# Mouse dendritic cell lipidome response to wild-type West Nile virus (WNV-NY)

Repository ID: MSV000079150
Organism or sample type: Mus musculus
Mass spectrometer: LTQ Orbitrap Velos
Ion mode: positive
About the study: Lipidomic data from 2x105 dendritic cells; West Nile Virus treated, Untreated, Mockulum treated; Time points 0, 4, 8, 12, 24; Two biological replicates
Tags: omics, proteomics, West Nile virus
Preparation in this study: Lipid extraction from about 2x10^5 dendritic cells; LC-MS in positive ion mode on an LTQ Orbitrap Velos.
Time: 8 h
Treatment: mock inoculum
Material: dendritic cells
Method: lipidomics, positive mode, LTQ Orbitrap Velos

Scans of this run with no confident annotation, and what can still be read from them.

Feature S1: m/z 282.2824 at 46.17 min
# DOMINANT (>70%)
282.282 [C18H36NO+ (precursor)]
# MAJOR (30-70%)
247.245 [C18H31+ (H2O + NH3 lost)]
# MINOR (10-30%)
97.102 [C7H13+] 111.118 [C8H15+] 114.093 [C6H12NO+] 135.118 [C10H15+] 265.255 [C18H33O+ (NH3 lost)]
# TRACE (<10%)
95.087 [C7H11+] 100.077 [C5H10NO+] 109.102 [C8H13+] 121.102 [C9H13+] 128.108 [C7H14NO+] 142.124 [C8H16NO+] 149.134 [C11H17+]
Interpretation: Tentatively the lipid FA 18:1 amide (C18H35NO, [M+H]+). Confidence 0.53.

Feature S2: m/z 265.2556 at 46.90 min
# DOMINANT (>70%)
265.255 [C18H33O+ (precursor)]
# MAJOR (30-70%)
95.087 [C7H11+] 97.102 [C7H13+]
# MINOR (10-30%)
97.066 [C6H9O+] 109.102 [C8H13+] 111.082 [C7H11O+] 111.118 [C8H15+] 121.102 [C9H13+] 123.118 [C9H15+] 135.118 [C10H15+] 149.134 [C11H17+] 247.244 [C18H31+ (H2O lost)]
# TRACE (<10%)
107.087 [C8H11+] 125.097 [C8H13O+]
Interpretation: Ion formula C18H33O+; adduct and structure open. Likely class: Fatty Acyls. Confidence 1.00.

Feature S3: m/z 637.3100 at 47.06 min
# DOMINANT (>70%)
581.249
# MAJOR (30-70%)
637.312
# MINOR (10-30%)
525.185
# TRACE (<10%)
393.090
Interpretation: Mass differences fit C4H8 to 581.249. Tentative formulas, best first: C29H49O15+ 0.34. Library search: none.

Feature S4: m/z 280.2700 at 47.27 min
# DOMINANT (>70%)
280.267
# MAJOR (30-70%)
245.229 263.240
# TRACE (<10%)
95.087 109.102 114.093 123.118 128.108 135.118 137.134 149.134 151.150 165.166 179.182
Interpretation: Formula: undetermined. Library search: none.

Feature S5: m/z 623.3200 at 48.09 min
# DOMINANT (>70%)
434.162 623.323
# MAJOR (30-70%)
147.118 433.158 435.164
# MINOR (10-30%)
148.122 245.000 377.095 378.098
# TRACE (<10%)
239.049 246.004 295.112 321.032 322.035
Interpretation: Ion formula probably C33H51O7P2+. What was isolated is the M+2 isotope of that ion.

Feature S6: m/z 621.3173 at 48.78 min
# DOMINANT (>70%)
565.324 [C31H51O5P2+ (C2O2 lost)]
# MAJOR (30-70%)
509.242 [C30H39O3P2+]
# MINOR (10-30%)
271.215 335.192 433.196 [C20H35O6P2+]
# TRACE (<10%)
215.157 241.187 279.136 453.153
Interpretation: Likely formula C33H50O7P2 ([M+H]+, ion C33H51O7P2+). This scan alone may not settle the call. Confidence 0.89.
Chance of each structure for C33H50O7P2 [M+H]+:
  0.29 CC(C)(C)c1ccc(OP2OCC3(CO2)COP(=O)(Oc2ccc(C(C)(C)C)cc2C(C)(C)C)OC3)c(C(C)(C)C)c1
  0.03 CC(C)(C)c1ccc(OP2(=O)OCC3(CO2)COP(=O)(c2ccc(C(C)(C)C)cc2C(C)(C)C)OC3)c(C(C)(C)C)c1 (in silico)
  0.68 none of these

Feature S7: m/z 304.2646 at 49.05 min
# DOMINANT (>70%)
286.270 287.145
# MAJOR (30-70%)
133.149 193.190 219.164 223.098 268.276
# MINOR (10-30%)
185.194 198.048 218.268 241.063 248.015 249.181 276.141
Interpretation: Ion formula C18H35NNaO+; adduct and structure open. Another ion of the same compound would help confirm this. Much of the strong signal is not assigned to this ion.

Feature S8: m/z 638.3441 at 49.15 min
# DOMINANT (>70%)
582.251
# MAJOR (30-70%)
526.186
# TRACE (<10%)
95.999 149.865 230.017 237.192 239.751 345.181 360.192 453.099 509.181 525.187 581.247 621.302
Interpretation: Ion formula probably C33H54NO7P2+. Another ion of the same compound would help confirm this. Much of the strong signal is not assigned to this ion.
